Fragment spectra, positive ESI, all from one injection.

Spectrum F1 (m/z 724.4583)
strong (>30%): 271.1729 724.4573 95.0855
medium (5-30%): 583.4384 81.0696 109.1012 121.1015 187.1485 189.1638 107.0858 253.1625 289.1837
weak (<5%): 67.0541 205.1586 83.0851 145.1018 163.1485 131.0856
Precursor loses C2H8NO4P to 583.4384. Small ions: 109.1012 C8H13+, 95.0855 C7H11+, 81.0696 C6H9+. Eluted at 935 s.

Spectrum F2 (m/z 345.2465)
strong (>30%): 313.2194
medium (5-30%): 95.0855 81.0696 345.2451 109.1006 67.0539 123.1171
Precursor loses CH4O to 313.2194. Small ions: 109.1006 C8H13+, 95.0855 C7H11+, 81.0696 C6H9+. Formula candidates: C19H37O3S+, score 0.38. Eluted at 807 s.

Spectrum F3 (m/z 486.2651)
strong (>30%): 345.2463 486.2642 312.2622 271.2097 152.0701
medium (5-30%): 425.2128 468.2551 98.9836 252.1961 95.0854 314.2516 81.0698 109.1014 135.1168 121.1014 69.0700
Precursor loses H2O to 468.2551, C2H8NO4P to 345.2463. Small ions: 109.1014 C8H13+, 95.0854 C7H11+, 81.0698 C6H9+. Eluted at 703 s.

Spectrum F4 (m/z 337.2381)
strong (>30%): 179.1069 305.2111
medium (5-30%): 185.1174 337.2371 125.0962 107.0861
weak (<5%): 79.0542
Precursor loses CH4O to 305.2111. Fragment formulas: 305.2111 C19H29O3+, 179.1069 C11H15O2+. Ion formula probably C20H33O4+. (p = 0.50). Eluted at 950 s.

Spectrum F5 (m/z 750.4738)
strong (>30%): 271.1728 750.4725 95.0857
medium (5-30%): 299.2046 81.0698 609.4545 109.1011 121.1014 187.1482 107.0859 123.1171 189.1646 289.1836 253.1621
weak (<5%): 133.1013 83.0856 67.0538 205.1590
Precursor loses C2H8NO4P to 609.4545. Small ions: 109.1011 C8H13+, 95.0857 C7H11+, 81.0698 C6H9+. Eluted at 946 s.

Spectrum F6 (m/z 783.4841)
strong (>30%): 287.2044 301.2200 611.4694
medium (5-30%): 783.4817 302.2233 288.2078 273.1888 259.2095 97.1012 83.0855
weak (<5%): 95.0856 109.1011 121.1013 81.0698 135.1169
Small ions: 97.1012 C7H13+, 83.0855 C6H11+. Eluted at 950 s.

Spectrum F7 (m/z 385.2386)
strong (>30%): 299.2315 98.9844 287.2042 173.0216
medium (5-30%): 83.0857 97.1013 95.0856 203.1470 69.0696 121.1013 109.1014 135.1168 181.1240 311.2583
Small ions: 97.1013 C7H13+, 95.0856 C7H11+, 83.0857 C6H11+. Eluted at 911 s.

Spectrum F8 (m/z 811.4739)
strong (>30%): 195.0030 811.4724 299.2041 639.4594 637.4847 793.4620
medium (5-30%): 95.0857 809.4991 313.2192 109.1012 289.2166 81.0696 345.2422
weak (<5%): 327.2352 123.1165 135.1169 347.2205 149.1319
Precursor loses H2O to 793.4620. Fragment formulas: 793.4620 C41H71NaO11P+, 289.2166 C19H29O2+, 195.0030 C3H9NaO6P+, 109.1012 C8H13+, 95.0857 C7H11+, 81.0696 C6H9+. Ion formula probably C41H73NaO12P+. Eluted at 984 s.

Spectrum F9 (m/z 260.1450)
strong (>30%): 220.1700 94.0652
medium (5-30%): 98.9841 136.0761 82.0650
Small ions: 94.0652 C6H8N+, 82.0650 C5H8N+. Eluted at 612 s.

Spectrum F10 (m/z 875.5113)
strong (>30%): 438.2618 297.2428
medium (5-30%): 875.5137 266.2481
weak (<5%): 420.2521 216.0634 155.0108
Main product ions: 438.2618 C20H41NO7P+, 297.2428 C18H33O3+, 266.2481 C17H32NO+. Ion formula probably C40H81N2O14P2+. Class: Glycerophospholipids. (p = 0.85). Eluted at 678 s.

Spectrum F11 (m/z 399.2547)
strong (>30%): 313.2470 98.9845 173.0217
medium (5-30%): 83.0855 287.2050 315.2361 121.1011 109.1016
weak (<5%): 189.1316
Small ions: 109.1016 C8H13+, 83.0855 C6H11+. Eluted at 986 s.

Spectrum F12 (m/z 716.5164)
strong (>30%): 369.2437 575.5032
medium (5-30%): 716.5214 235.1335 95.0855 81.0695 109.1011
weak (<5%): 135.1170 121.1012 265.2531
Small ions: 109.1011 C8H13+, 95.0855 C7H11+, 81.0695 C6H9+. Eluted at 872 s.

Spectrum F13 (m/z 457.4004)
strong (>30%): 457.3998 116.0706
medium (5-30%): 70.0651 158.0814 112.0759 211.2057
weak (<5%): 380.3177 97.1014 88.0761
Formula candidates: C26H53N2O4+, score 0.81. Top candidate: [M+H]+ of C26H52N2O4. Assuming C26H53N2O4+: fragments: 158.0814 C7H12NO3+, 116.0706 C5H10NO2+, 112.0759 C6H10NO+, 70.0651 C4H8N+. Eluted at 916 s.

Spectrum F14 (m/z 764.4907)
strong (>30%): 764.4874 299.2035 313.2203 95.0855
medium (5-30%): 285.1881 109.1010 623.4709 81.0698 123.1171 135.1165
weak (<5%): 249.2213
Precursor loses C2H8NO4P to 623.4709. Small ions: 109.1010 C8H13+, 95.0855 C7H11+, 81.0698 C6H9+. Eluted at 971 s.

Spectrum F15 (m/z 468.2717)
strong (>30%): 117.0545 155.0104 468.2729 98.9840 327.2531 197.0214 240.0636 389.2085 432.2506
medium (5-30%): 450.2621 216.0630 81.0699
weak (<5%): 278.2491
Precursor loses H2O to 450.2621, 2 H2O to 432.2506, C2H8NO4P to 327.2531. Fragments: 327.2531 C19H35O4+, 240.0636 C7H15NO6P+, 197.0214 C5H10O6P+, 155.0104 C3H8O5P+, 117.0545 C5H9O3+, 98.9840 H4O4P+. A weak lead: LPE 16:1;O, C21H42NO8P, [M+H]+. (p = 0.84). Eluted at 645 s.

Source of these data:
Organism: Vibrio
MS platform: impact II
Study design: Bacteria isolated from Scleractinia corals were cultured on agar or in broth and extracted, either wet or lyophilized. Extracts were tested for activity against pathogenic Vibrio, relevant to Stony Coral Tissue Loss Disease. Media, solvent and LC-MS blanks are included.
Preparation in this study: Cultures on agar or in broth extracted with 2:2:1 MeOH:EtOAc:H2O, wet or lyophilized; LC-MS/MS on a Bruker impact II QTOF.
Extract: Lyophilized
Strain: Of5-H9
Medium: agar
Dataset: Bacterial Isolates from Scleractinia Coral
